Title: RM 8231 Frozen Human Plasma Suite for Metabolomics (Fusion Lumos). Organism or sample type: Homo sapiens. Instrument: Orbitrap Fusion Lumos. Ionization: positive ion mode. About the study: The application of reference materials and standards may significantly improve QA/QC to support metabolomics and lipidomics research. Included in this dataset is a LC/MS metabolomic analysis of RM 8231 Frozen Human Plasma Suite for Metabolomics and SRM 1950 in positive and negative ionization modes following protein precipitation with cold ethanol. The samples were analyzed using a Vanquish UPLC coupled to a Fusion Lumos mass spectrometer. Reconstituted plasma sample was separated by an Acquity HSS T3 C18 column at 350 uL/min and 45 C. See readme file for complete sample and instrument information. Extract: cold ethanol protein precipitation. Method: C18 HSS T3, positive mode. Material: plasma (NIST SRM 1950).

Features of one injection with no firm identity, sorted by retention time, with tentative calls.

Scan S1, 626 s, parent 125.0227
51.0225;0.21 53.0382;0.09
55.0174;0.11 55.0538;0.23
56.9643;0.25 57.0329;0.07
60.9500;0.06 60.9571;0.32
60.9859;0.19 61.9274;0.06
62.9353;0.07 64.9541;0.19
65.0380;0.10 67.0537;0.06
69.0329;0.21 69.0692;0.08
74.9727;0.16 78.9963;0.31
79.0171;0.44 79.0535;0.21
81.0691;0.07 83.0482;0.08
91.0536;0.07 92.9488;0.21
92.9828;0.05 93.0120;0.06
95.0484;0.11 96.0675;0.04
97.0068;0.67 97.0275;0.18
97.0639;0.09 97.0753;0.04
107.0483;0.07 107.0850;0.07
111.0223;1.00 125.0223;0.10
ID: Neutral losses: CO to 97.0275, CH2O2 to 79.0171, C2H2O3 to 51.0225. Ion formula C6H5O3+; adduct and structure open. Much of the strong signal is not assigned to this ion.

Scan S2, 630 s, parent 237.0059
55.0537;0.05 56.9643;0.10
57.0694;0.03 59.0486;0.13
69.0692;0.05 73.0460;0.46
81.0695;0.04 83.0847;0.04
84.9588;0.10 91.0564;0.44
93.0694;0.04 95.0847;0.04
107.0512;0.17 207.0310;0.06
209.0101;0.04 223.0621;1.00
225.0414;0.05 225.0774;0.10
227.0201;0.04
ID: Likely calcium adduct ion: CaC9H9O5+.

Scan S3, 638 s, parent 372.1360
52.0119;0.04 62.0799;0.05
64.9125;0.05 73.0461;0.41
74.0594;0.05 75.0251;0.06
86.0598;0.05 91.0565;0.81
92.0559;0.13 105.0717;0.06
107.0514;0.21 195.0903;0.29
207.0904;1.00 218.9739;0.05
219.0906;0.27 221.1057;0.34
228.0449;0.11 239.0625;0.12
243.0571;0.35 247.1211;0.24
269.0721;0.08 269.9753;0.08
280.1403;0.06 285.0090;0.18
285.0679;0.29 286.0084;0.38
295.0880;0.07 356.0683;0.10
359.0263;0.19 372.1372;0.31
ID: Fragments with one fitting formula: 86.0598 C4H8NO+, 74.0594 C3H8NO+.

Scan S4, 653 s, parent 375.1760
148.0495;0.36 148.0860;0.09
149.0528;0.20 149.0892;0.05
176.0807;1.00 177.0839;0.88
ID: Fragments with one fitting formula: 148.0860 C8H10N3+. Candidate ion formulas, none certain: C17H23N6O4+ 0.46.

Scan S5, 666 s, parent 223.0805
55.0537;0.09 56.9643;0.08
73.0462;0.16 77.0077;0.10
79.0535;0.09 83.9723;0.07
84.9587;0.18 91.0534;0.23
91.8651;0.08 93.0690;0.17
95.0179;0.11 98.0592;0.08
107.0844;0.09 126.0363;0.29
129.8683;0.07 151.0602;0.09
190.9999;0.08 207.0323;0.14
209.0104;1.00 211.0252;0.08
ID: Fragments with one fitting formula: 151.0602 C6H7N4O+, 98.0592 C5H8NO+, 55.0537 C4H7+.

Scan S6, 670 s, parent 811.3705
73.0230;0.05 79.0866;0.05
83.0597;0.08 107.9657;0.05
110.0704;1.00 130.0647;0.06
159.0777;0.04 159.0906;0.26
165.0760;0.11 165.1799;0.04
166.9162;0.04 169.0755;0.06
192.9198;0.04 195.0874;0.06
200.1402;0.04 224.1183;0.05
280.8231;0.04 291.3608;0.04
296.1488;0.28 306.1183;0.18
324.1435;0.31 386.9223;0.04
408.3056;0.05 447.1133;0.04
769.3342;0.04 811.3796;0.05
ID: Likely formula C37H50N10O11 ([M+H]+, ion C37H51N10O11+).

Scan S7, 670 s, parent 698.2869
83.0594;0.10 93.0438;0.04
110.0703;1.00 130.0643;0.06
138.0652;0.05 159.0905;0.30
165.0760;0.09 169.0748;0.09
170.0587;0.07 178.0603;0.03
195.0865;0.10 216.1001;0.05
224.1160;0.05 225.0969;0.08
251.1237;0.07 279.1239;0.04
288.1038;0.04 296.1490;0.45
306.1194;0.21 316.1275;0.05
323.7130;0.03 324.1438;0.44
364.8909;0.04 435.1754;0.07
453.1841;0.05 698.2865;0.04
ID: Likely formula C31H39N9O10 ([M+H]+, ion C31H40N9O10+).

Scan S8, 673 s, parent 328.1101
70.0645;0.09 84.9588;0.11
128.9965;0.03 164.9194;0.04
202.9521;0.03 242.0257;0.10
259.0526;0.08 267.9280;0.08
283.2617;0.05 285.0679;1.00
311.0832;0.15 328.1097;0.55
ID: Neutral losses: NH3 to 311.0832. Likely formula C17H17N3O2S ([M+H]+, ion C17H18N3O2S+).

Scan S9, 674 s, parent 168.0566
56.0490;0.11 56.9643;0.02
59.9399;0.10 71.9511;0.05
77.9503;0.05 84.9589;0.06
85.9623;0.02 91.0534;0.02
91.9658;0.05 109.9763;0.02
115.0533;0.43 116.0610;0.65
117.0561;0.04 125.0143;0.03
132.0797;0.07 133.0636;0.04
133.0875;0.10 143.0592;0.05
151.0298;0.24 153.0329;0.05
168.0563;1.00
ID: Neutral losses: NH3 to 151.0298, HCl to 132.0797. Tentative composition C9H11ClN+.

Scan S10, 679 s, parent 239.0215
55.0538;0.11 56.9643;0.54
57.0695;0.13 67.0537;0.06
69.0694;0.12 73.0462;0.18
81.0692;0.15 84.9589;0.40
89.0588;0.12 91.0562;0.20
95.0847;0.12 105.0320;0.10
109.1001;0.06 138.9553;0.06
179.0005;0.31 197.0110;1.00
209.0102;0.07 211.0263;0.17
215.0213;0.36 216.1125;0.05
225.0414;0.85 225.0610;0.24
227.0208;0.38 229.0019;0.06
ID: Likely calcium adduct ion: CaC9H11O5+.

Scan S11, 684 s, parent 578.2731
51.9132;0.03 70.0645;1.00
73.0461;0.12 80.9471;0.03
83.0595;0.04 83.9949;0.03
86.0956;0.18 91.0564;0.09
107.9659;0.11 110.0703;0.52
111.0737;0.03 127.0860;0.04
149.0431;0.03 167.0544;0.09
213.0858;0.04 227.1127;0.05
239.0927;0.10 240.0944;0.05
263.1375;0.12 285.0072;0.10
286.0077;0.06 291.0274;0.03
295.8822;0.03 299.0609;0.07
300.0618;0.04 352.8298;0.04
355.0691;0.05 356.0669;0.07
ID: Fragments with one fitting formula: 110.0703 C5H8N3+, 86.0956 C5H12N+, 70.0645 C4H8N+. Often a marker: 110.0703 (histidine immonium), 86.0956 (leucine or isoleucine immonium), 70.0645 (proline immonium); isomers are possible.

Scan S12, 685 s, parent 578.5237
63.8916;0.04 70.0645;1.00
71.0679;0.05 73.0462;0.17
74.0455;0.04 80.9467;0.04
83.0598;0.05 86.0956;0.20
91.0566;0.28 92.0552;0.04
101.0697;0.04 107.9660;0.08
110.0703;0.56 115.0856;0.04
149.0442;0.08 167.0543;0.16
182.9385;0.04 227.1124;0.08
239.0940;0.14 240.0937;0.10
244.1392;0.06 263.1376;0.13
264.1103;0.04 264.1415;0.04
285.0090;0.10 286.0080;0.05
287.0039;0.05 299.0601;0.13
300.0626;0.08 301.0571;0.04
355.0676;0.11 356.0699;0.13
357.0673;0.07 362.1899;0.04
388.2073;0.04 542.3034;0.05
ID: Fragments with one fitting formula: 110.0703 C5H8N3+, 86.0956 C5H12N+, 70.0645 C4H8N+. Often a marker: 110.0703 (histidine immonium), 86.0956 (leucine or isoleucine immonium), 70.0645 (proline immonium); isomers are possible.

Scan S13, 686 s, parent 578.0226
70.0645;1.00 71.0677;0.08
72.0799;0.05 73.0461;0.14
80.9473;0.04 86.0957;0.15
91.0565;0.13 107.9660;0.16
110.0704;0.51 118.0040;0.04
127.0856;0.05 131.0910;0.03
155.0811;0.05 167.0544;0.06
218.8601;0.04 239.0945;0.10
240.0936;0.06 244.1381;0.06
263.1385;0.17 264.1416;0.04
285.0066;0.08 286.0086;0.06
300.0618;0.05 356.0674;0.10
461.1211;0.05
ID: Fragments with one fitting formula: 127.0856 C6H11N2O+, 110.0704 C5H8N3+, 86.0957 C5H12N+, 70.0645 C4H8N+. Often a marker: 110.0704 (histidine immonium), 70.0645 (proline immonium); isomers are possible.

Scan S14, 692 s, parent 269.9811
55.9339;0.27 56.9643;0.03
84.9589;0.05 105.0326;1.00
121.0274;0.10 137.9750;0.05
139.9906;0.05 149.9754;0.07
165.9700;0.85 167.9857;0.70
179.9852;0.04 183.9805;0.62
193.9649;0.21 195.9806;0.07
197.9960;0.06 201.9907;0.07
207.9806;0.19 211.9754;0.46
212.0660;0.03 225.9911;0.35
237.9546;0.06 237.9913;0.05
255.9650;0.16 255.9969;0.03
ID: Reads as inorganic or metal-containing ion.

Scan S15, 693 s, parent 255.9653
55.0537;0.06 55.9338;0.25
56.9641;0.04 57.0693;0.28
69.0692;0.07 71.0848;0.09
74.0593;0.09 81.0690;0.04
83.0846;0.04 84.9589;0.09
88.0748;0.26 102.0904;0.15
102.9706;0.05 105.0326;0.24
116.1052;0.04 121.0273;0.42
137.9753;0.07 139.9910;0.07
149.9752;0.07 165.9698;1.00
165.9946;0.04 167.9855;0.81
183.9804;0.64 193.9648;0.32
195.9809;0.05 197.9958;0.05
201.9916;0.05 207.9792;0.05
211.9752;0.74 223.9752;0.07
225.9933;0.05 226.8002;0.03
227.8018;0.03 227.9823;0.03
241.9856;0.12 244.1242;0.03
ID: Neutral losses: CO2 to 211.9752. Fragments with one fitting formula: 55.0537 C4H7+.

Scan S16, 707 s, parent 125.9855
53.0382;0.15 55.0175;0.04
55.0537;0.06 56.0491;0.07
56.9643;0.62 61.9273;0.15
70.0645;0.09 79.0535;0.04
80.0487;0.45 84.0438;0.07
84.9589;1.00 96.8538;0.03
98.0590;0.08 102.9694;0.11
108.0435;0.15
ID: Not annotated.
